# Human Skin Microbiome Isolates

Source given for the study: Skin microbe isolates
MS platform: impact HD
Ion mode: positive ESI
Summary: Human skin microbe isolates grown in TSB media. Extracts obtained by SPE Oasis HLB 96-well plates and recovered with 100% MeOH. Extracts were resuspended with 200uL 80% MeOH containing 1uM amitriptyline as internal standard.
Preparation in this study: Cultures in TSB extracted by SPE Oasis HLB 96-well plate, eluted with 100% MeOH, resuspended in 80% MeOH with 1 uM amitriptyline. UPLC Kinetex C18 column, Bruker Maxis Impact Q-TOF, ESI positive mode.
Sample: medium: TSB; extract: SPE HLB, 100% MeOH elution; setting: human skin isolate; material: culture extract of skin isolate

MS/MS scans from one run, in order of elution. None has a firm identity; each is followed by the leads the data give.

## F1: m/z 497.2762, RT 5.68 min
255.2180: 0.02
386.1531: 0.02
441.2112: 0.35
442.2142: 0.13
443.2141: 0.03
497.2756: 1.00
Ion formula probably C26H34N8NaO+. A better scan would help confirm this. Confidence 0.78.

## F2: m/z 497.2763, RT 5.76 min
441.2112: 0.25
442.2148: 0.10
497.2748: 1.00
Ion formula probably C26H34N8NaO+. A better scan would help confirm this. Confidence 0.78.

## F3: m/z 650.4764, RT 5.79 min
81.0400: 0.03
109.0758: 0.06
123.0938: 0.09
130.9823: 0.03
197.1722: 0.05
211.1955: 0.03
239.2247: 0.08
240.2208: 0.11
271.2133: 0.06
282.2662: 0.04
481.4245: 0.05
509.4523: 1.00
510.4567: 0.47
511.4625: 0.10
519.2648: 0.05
Ion formula probably C34H69NO8P+. A better scan would help confirm this.

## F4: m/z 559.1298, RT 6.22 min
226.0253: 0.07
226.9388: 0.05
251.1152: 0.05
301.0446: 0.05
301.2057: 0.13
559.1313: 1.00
Ion formula probably C26H25ClN6NaO3S+. A better scan would help confirm this.

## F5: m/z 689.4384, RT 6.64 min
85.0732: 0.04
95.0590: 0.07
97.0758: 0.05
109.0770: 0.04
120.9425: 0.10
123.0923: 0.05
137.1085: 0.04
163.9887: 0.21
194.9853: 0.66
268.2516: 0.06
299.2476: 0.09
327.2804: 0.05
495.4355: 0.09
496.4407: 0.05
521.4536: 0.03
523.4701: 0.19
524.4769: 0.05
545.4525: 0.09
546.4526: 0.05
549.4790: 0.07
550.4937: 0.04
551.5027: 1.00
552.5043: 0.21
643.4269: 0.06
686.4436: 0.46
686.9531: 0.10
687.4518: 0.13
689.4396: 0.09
Ion formula probably C34H67NaO10P+. This ion alone may not settle the call. Much of the strong signal is not assigned to this ion.

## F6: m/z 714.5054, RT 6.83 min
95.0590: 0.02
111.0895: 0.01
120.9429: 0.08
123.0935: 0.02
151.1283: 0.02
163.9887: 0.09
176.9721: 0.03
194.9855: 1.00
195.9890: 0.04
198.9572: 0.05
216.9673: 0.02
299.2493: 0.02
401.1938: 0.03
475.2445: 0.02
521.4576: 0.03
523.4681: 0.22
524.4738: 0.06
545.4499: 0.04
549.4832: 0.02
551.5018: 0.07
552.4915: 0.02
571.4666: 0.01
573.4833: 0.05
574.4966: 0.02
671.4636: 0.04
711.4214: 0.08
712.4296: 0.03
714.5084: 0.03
Ion formula probably C37H74NNaO8P+.

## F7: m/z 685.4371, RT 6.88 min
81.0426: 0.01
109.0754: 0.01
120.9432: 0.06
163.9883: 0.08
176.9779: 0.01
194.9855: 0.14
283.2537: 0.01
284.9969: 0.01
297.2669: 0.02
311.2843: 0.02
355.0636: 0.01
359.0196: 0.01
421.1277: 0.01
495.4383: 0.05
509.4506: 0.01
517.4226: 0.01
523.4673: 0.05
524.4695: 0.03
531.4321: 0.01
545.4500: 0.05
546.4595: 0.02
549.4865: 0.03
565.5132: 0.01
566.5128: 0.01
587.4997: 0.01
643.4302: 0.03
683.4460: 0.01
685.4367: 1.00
Ion formula probably C42H63NaO4P+. This ion alone may not settle the call.

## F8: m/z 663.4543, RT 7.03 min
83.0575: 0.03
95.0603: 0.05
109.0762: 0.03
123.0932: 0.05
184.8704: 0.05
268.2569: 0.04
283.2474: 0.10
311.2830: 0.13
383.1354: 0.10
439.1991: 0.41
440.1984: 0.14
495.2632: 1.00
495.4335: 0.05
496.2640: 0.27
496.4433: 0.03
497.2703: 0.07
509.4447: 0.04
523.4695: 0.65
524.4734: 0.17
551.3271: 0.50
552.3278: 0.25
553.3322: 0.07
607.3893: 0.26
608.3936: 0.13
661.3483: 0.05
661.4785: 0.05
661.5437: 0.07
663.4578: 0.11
Ion formula C42H64O4P+; adduct and structure open. A better scan would help confirm this.
